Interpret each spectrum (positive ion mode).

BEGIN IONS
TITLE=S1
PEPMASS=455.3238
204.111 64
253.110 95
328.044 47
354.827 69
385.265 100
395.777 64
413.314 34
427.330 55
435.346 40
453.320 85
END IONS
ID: Losses from the precursor: CO to 427.330, C2H2O to 413.314. Formula: undetermined. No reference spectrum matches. Retention 7.9 min.

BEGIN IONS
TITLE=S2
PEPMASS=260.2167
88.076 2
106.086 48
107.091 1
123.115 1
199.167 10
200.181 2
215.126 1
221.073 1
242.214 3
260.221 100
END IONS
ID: Formula: undetermined. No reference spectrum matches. Retention 4.5 min.

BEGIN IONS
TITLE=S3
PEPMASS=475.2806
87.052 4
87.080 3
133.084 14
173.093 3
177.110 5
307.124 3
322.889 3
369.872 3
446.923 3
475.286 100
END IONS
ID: Formula: undetermined. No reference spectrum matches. Retention 4.9 min.

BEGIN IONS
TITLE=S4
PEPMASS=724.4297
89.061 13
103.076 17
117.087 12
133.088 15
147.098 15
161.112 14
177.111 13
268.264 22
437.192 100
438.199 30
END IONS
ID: Low-mass fragments fit 89.061 C4H9O2+. Formula: undetermined. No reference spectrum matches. Retention 5.2 min.

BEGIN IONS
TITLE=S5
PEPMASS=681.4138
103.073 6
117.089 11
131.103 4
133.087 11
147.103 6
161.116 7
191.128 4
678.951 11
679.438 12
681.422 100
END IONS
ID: Formula: undetermined. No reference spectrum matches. Retention 5.4 min.

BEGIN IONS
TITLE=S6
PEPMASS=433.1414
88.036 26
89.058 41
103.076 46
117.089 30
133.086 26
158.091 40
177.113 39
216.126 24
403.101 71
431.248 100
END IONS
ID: Low-mass fragments fit 89.058 C4H9O2+. Commonly read as 89.058 (polyethylene glycol unit), though other structures fit. Formula: undetermined. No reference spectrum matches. Retention 4.9 min.

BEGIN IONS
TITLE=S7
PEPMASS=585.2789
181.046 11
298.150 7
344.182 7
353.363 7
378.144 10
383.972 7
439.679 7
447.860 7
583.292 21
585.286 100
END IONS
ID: Formula: undetermined. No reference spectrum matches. Retention 2.9 min.

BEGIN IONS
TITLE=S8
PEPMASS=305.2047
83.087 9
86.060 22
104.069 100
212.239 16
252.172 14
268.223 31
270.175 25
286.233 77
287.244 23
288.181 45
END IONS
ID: Low-mass fragments fit 104.069 C4H10NO2+, 86.060 C4H8NO+, 83.087 C6H11+. Formula: undetermined. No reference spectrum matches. Retention 5.8 min.

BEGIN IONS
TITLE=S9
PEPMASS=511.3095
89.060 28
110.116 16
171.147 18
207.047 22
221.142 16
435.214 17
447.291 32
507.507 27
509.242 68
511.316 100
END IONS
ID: Losses from the precursor: CH2O2 + H2O to 447.291. Low-mass fragments fit 89.060 C4H9O2+. Commonly read as 89.060 (polyethylene glycol unit), though other structures fit. Formula: undetermined. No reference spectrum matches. Retention 7.1 min.

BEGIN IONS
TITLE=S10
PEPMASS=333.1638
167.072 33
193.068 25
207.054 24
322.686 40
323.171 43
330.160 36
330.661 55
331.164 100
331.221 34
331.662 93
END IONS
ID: Formula: undetermined. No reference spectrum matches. Retention 2.8 min.

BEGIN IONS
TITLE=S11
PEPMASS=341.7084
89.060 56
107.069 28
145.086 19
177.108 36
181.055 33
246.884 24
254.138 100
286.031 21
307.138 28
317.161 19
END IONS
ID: Low-mass fragments fit 107.069 C4H11O3+, 89.060 C4H9O2+. Commonly read as 89.060 (polyethylene glycol unit), though other structures fit. Formula: undetermined. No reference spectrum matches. Retention 2.9 min.

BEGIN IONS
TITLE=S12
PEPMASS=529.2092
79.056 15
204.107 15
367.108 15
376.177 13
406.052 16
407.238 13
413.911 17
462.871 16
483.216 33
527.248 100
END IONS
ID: Low-mass fragments fit 79.056 C6H7+. Formula: undetermined. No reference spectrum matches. Retention 2.6 min.

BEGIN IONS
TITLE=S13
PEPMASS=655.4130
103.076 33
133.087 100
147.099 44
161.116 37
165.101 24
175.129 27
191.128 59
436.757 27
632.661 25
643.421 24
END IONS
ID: Formula: undetermined. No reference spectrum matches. Retention 5.7 min.

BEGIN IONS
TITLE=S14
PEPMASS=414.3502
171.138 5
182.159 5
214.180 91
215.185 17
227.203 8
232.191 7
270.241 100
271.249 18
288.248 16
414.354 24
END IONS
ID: Tentative formulas, best first: C24H49NO2P+ (64% of fragment height). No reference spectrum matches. Retention 7.6 min.

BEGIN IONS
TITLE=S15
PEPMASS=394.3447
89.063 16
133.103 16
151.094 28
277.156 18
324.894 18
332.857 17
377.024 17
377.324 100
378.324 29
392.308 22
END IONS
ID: Tentative formulas, best first: C28H44N+ (30% of fragment height). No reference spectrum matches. Retention 7.0 min.

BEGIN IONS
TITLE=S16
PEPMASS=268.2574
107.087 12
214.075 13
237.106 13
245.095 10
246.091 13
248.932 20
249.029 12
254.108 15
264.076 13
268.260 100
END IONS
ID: Formula: undetermined. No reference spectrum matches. Retention 5.2 min.

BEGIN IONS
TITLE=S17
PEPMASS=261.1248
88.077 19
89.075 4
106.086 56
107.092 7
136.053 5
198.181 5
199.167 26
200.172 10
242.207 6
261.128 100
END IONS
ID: Low-mass fragments fit 106.086 C4H12NO2+, 88.077 C4H10NO+. Formula: undetermined. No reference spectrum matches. Retention 4.5 min.

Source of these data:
Organism or sample type: Homo sapiens
MS platform: maXis
Material: facial skin swab
Method: C18 reverse phase, ESI positive, maXis
Extract: ethanol-water 1:1
Clinical group: healthy
Data set: Shiseido skin samples
